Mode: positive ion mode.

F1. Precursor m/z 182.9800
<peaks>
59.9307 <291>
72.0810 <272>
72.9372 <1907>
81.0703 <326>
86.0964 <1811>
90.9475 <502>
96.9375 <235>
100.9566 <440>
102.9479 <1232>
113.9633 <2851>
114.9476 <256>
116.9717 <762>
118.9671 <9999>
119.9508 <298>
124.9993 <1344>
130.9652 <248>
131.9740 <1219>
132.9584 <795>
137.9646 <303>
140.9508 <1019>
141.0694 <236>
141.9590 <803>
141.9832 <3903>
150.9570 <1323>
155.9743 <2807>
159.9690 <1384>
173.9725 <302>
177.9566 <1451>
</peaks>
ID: Likely inorganic or metal-containing ion. Retention time: 6.3 min.

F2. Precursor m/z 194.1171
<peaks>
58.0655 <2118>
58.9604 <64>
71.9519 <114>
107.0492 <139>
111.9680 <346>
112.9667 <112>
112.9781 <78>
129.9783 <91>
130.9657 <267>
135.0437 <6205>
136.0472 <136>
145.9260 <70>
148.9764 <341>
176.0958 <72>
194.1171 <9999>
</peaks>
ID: Tentatively (4-carboxyphenyl)methyl-trimethylazanium, C[N+](C)(C)Cc1ccc(C(=O)O)cc1 (C11H16NO2, [M]+). Retention time: 6.3 min.
Candidates for C11H16NO2 [M]+, with the chance of each: (4-carboxyphenyl)methyl-trimethylazanium, C[N+](C)(C)Cc1ccc(C(=O)O)cc1: 0.58; (3-carboxyphenyl)methyl-trimethylazanium, C[N+](C)(C)Cc1cccc(C(=O)O)c1: 0.06; not listed: 0.36

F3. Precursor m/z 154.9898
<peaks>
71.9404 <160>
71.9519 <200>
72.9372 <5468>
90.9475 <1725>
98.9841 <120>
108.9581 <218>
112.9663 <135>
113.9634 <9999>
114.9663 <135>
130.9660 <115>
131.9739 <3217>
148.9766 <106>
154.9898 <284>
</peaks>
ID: Likely inorganic or metal-containing ion. Retention time: 6.3 min.

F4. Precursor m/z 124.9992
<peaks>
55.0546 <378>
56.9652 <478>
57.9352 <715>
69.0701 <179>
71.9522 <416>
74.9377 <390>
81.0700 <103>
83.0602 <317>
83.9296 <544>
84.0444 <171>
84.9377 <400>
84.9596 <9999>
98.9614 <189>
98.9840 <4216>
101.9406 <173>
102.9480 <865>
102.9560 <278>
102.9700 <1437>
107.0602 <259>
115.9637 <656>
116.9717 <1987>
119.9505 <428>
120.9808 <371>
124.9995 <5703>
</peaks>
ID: Likely inorganic or metal-containing ion. Retention time: 6.2 min.

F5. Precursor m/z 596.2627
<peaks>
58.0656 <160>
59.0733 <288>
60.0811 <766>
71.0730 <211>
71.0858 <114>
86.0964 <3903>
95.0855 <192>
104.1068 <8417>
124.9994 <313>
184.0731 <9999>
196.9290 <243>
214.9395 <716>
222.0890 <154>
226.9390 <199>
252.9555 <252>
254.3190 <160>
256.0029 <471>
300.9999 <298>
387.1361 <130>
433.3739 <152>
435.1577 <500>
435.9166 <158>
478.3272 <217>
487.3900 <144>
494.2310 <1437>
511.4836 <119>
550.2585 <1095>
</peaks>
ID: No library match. No confident formula. Precursor loses CH2O2 to 550.2585. Fragments with one fitting formula: 104.1068 C5H14NO+, 86.0964 C5H12N+, 60.0811 C3H10N+. Possible markers: 104.1068 (choline). Retention time: 6.2 min.

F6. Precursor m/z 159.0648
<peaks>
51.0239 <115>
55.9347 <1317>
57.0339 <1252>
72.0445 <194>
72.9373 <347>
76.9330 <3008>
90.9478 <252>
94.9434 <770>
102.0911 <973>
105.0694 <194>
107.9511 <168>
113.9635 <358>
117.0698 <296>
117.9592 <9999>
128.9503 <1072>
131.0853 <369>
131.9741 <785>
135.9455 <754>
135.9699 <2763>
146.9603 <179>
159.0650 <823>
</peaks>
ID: Ion formula probably C7H11O4+. A better scan would help confirm this. Some main peaks are unassigned, so the spectrum may be mixed. Retention time: 6.3 min.

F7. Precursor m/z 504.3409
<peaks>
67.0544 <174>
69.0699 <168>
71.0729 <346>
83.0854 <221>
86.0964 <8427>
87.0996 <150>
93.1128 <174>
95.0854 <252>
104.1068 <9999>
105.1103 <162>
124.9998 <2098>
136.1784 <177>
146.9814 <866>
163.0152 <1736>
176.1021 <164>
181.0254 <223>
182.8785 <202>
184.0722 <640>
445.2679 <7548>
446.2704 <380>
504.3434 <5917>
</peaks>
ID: Tentatively the lipid LPC O-16:0 (C24H52NO6P, [M+Na]+). Retention time: 6.4 min.

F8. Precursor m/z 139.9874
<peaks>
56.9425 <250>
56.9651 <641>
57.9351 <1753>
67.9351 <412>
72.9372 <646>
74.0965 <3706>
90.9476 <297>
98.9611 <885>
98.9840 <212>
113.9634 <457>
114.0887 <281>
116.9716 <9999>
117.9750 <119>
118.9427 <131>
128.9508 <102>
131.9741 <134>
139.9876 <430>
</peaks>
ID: Likely inorganic or metal-containing ion. Retention time: 6.3 min.

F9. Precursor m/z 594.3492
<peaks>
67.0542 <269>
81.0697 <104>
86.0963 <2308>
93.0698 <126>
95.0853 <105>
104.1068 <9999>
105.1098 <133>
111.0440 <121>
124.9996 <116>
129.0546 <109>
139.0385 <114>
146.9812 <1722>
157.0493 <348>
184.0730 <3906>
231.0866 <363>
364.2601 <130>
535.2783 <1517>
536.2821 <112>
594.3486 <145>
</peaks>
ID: Tentatively the lipid LPC 22:4 (C30H54NO7P, [M+Na]+). Retention time: 6.5 min.

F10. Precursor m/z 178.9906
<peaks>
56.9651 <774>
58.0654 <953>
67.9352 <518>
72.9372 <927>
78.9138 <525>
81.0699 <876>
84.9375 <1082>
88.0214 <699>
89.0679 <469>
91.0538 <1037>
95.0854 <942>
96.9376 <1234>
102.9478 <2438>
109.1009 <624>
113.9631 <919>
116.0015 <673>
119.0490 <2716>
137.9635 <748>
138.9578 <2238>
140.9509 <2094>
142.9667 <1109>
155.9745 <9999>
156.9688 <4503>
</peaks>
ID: Likely inorganic or metal-containing ion. Retention time: 6.4 min.

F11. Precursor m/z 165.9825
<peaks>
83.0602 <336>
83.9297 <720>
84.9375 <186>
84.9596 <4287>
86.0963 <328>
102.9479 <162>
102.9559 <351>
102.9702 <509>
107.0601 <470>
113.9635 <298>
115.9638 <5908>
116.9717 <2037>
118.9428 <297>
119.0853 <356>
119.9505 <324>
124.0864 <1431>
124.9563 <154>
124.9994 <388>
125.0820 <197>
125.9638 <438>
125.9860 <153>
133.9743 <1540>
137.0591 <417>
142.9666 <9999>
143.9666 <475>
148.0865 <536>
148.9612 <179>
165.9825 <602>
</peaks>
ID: Likely inorganic or metal-containing ion. Retention time: 6.3 min.

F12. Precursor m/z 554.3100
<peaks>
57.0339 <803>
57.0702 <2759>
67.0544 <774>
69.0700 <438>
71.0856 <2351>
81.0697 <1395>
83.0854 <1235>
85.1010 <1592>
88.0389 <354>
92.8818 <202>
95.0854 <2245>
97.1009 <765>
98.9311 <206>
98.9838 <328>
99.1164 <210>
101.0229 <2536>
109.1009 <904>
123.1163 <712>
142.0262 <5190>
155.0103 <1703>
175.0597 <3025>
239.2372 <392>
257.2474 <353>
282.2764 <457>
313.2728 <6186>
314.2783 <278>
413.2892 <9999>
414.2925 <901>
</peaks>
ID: Likely the lipid PE 20:1;O2 (C25H48NO10P, [M+H]+). Retention time: 6.4 min.

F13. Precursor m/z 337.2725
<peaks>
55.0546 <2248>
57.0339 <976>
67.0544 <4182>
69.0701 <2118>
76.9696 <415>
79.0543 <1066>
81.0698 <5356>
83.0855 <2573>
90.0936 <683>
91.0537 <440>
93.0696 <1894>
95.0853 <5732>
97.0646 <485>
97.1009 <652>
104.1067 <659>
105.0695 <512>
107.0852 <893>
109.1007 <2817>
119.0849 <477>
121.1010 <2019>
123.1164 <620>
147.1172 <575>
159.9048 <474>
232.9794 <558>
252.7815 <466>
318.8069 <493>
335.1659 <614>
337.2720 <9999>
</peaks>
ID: Tentatively the lipid MG 18:2 (C21H38O4, [M+H-H2O]+). Retention time: 6.4 min.

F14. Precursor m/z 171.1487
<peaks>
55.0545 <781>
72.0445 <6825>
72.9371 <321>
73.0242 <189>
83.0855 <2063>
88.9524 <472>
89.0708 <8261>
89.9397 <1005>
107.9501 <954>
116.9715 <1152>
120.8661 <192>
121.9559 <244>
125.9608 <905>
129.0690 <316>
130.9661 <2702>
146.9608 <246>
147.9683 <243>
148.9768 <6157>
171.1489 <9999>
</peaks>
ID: Tentatively 3-Cyclohexyl-1,1-dimethylurea, CN(C)C(=O)NC1CCCCC1 (C9H18N2O, [M+H]+). Retention time: 6.5 min.
Candidates for C9H18N2O [M+H]+, with the chance of each: 3-Cyclohexyl-1,1-dimethylurea, CN(C)C(=O)NC1CCCCC1: 0.59; not listed: 0.41

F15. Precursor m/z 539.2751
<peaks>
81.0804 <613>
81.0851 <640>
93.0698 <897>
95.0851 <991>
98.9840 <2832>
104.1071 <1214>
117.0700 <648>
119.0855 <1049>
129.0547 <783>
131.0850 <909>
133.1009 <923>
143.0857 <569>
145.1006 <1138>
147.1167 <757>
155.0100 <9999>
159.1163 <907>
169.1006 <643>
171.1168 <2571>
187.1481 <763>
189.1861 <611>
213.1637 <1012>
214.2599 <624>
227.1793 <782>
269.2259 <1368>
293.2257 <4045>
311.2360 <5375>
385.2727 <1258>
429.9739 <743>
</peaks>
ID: Ion formula probably C28H44O8P+. This ion alone may not settle the call. Retention time: 6.3 min.

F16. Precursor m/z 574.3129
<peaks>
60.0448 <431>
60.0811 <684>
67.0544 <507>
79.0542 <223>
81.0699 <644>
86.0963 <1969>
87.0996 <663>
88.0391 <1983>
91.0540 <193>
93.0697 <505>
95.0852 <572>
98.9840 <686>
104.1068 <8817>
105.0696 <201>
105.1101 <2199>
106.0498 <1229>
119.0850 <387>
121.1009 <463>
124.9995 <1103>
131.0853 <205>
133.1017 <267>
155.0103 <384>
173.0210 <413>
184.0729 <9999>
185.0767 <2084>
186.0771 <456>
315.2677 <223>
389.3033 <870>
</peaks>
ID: Likely the lipid LPS 22:4 (C28H48NO9P, [M+H]+). Retention time: 6.5 min.

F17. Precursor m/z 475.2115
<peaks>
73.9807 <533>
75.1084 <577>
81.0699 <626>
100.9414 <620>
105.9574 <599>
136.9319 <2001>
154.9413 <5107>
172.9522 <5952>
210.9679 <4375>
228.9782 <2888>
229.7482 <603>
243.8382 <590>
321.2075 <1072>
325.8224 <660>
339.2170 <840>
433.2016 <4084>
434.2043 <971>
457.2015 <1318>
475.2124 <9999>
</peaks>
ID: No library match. No confident formula. Precursor loses H2O to 457.2015, C2H2O to 433.2016. Fragments with one fitting formula: 81.0699 C6H9+. Retention time: 6.4 min.

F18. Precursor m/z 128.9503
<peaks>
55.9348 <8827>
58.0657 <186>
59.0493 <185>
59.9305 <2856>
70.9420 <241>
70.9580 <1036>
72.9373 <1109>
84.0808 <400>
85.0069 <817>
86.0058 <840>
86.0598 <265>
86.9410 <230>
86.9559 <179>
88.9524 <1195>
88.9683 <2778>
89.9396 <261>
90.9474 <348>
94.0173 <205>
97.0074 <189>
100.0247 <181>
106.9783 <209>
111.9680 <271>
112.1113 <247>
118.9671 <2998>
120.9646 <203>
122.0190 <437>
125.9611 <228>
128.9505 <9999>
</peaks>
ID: Likely inorganic or metal-containing ion. Retention time: 6.3 min.

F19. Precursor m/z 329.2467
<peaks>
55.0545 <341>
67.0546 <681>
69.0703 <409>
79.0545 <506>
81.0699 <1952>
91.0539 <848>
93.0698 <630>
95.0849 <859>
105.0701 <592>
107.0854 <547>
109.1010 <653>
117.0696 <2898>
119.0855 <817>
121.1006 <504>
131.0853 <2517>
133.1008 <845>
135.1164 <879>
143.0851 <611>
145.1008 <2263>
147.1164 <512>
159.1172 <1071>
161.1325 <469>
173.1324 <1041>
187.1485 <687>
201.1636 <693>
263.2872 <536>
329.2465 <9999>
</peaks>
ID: Likely the lipid FA 22:5;O (C22H34O3, [M+H-H2O]+). Retention time: 6.5 min.

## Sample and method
Organism: Mus musculus
Instrument: Q Exactive
Preparation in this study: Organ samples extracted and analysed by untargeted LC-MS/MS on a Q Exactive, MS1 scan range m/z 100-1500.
Run details: material: thymus; sex: female
Project: ABX 3D Mouse Plates 22-28
MassIVE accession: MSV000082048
